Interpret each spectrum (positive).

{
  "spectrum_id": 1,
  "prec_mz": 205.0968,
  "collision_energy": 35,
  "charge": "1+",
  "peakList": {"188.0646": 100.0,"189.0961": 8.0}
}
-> Tentative composition C11H13N2O2+. A better scan would help confirm this. Some main peaks are unassigned, so the spectrum may be mixed. It comes off at 17.3 min.

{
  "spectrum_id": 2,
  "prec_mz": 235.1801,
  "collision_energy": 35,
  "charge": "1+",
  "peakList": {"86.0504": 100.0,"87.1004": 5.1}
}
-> Tentative composition C14H23N2O+. Some main peaks are unassigned, so the spectrum may be mixed. It comes off at 17.3 min.

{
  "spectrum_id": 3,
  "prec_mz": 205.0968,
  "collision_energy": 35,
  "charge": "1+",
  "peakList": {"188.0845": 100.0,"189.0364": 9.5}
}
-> Tentative composition C11H13N2O2+. A better scan would help confirm this. Some main peaks are unassigned, so the spectrum may be mixed. It comes off at 17.3 min.

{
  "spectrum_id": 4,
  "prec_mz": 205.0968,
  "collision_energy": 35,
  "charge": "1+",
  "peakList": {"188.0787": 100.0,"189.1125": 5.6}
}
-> Tentative composition C11H13N2O2+. A better scan would help confirm this. Some main peaks are unassigned, so the spectrum may be mixed. It comes off at 17.3 min.

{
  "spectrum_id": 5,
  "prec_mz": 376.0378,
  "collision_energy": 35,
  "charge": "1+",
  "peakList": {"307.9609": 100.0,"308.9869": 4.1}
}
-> Tentative composition C15H17Cl3N3O2+. A better scan would help confirm this. Some main peaks are unassigned, so the spectrum may be mixed. It comes off at 17.3 min.

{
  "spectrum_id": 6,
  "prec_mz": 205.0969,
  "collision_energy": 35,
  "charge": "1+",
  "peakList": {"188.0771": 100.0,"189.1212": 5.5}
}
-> Tentative composition C11H13N2O2+. A better scan would help confirm this. Some main peaks are unassigned, so the spectrum may be mixed. It comes off at 17.4 min.

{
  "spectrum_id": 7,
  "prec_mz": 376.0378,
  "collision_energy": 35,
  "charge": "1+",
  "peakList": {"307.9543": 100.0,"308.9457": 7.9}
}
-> Tentative composition C15H17Cl3N3O2+. A better scan would help confirm this. Some main peaks are unassigned, so the spectrum may be mixed. It comes off at 17.4 min.

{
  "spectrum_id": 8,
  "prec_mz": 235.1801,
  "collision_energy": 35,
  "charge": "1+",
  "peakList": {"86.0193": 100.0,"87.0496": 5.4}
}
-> Tentative composition C14H23N2O+. Some main peaks are unassigned, so the spectrum may be mixed. It comes off at 17.4 min.

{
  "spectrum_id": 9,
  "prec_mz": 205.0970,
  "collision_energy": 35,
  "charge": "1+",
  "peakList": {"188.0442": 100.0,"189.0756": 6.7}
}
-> The ion is C11H13N2O2+. A better scan would help confirm this. Some main peaks are unassigned, so the spectrum may be mixed. It comes off at 17.4 min.

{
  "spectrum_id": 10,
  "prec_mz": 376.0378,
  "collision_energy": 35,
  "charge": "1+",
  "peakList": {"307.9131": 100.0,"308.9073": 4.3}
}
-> Tentative composition C15H17Cl3N3O2+. Some main peaks are unassigned, so the spectrum may be mixed. It comes off at 17.4 min.

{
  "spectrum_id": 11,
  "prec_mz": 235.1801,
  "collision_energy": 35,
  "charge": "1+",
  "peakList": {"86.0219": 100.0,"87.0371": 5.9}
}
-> Tentative composition C14H23N2O+. Some main peaks are unassigned, so the spectrum may be mixed. It comes off at 17.4 min.

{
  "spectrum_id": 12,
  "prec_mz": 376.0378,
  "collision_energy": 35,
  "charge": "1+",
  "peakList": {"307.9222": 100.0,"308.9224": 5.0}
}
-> The ion is C15H17Cl3N3O2+. A better scan would help confirm this. Some main peaks are unassigned, so the spectrum may be mixed. It comes off at 17.4 min.

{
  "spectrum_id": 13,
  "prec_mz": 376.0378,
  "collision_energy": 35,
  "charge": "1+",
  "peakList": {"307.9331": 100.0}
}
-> The ion is C15H17Cl3N3O2+. A better scan would help confirm this. Some main peaks are unassigned, so the spectrum may be mixed. It comes off at 17.5 min.

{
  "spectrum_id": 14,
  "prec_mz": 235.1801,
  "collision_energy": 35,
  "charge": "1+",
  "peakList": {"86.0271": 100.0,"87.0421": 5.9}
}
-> Tentative composition C14H23N2O+. Some main peaks are unassigned, so the spectrum may be mixed. It comes off at 17.5 min.

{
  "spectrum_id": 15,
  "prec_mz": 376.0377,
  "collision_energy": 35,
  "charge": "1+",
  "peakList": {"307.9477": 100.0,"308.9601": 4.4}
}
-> The ion is C15H17Cl3N3O2+. A better scan would help confirm this. Some main peaks are unassigned, so the spectrum may be mixed. It comes off at 17.5 min.

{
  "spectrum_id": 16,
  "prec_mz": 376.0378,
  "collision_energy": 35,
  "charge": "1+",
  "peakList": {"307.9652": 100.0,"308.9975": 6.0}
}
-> Reads as inorganic or metal-containing ion. A better scan would help confirm this. (p = 0.78). It comes off at 17.7 min.

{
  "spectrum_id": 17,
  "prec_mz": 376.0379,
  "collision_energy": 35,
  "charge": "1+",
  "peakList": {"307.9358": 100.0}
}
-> Reads as inorganic or metal-containing ion. A better scan would help confirm this. (p = 0.78). It comes off at 17.7 min.

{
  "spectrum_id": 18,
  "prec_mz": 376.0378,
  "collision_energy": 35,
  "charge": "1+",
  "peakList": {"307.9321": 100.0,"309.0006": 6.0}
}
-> Reads as inorganic or metal-containing ion. A better scan would help confirm this. (p = 0.78). It comes off at 17.8 min.

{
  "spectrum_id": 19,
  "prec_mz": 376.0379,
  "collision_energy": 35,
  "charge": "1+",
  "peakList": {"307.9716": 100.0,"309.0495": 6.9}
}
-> Reads as inorganic or metal-containing ion. A better scan would help confirm this. (p = 0.78). It comes off at 17.8 min.

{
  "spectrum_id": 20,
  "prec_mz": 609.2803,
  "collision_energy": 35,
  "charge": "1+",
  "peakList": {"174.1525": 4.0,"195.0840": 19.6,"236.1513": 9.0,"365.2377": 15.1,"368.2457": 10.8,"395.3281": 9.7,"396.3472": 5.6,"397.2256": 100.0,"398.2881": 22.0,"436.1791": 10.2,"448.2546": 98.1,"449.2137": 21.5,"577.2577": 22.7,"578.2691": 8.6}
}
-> [M+H]+ of C33H40N2O9; best candidate, uncertain: Reserpine, COC(=O)C1C2CC3c4[nH]c5cc(OC)ccc5c4CCN3CC2CC(OC(=O)c2cc(OC)c(OC)c(OC)c2)C1OC. A better scan would help confirm this. (p = 0.58). It comes off at 17.8 min.
Chance of each structure for C33H40N2O9 [M+H]+: Reserpine, COC(=O)C1C2CC3c4[nH]c5cc(OC)ccc5c4CCN3CC2CC(OC(=O)c2cc(OC)c(OC)c(OC)c2)C1OC 58%; Methoserpidine, COC(=O)C1C2CC3c4[nH]c5ccc(OC)cc5c4CCN3CC2CC(OC(=O)c2cc(OC)c(OC)c(OC)c2)C1OC 18%; other 24%
Annotated peaks: 398.2881: C29H36N+; 436.1791: C25H26NO6+; 577.2577: C32H37N2O8+ loss of CH4O

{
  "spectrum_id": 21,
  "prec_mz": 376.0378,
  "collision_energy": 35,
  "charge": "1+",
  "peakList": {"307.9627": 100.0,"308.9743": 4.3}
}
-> Reads as inorganic or metal-containing ion. A better scan would help confirm this. (p = 0.78). It comes off at 18.0 min.

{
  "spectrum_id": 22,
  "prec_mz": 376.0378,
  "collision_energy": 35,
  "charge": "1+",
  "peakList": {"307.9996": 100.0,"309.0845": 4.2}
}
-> [M+H]+ of C15H16Cl3N3O2: Prochloraz, CCCN(CCOc1c(Cl)cc(Cl)cc1Cl)C(=O)n1ccnc1. (p = 0.92). It comes off at 18.0 min.
Chance of each structure for C15H16Cl3N3O2 [M+H]+: Prochloraz, CCCN(CCOc1c(Cl)cc(Cl)cc1Cl)C(=O)n1ccnc1 92%; other 8%
Annotated peaks: 307.9996: C12H13Cl3NO2+ (piece *C(=O)N(CCC)CCOc1c(Cl)cc(Cl)cc1Cl)

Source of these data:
Species named by the depositors: Cucurbita maxima
MS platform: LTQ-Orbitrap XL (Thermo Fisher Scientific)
Sample metadata: isolate: KDRI2022_SE67_CM0001; treatment: raw; organism: Cucurbita maxima; tissue: fruit
Title: LC-MS analysis of boiled squash
